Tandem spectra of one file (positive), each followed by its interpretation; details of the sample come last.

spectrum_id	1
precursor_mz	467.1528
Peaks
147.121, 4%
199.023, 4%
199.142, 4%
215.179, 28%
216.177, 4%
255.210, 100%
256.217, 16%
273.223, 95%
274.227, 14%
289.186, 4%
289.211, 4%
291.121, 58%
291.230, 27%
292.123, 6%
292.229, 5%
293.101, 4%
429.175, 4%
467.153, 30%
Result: Likely formula C20H28O11 ([M+Na]+, ion C20H28NaO11+). A better scan would help confirm this. Estimated probability 0.80. RT = 3.4 min.
Chance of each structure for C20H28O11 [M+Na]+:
CC12CCC(C(=O)OC3OC(C(=O)O)C(O)C(O)C3O)C(CCC(=O)O)C1CCC2=O: 13%
none of these: 87%
Assigned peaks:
215.179 C16H23+
467.153 precursor

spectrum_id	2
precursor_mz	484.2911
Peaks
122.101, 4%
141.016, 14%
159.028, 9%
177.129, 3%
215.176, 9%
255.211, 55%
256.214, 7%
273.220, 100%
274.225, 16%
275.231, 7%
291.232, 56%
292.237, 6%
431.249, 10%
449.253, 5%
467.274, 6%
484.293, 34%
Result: Likely Androsterone glucuronide, CC12CCC3C(CCC4CC(OC5OC(C(=O)O)C(O)C(O)C5O)CCC43C)C1CCC2=O or a close isomer (C25H38O8, [M+NH4]+). Likely class: Steroids and steroid derivatives. Estimated probability 0.75. RT = 3.4 min.
Chance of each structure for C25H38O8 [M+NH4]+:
Androsterone glucuronide, CC12CCC3C(CCC4CC(OC5OC(C(=O)O)C(O)C(O)C5O)CCC43C)C1CCC2=O: 75%
5alpha-dihydrotestosterone 17-O-(beta-glucuronate), CC12CCC(=O)CC1CCC1C2CCC2(C)C(OC3OC(C(=O)O)C(O)C(O)C3O)CCC12: 12%
none of these: 13%
Assigned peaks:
141.016 C6H5O4+
159.028 C6H7O5+
215.176 C16H23+
255.211 C19H27+
273.220 C19H29O+
291.232 C19H31O2+
449.253 C25H37O7+ (H2O + NH3 lost)
484.293 precursor

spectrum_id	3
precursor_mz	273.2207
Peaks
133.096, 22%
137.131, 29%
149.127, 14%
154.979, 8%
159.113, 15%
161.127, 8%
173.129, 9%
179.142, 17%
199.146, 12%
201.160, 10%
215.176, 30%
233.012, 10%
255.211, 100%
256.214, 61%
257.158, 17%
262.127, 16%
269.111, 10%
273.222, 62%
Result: The ion is C19H29O+. Possibly formed in the source. RT = 3.4 min

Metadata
Organism: Homo sapiens
Acquired on: maXis
Material: urine
Clinical group: healthy
Data set: DrugMetabolism
Tags: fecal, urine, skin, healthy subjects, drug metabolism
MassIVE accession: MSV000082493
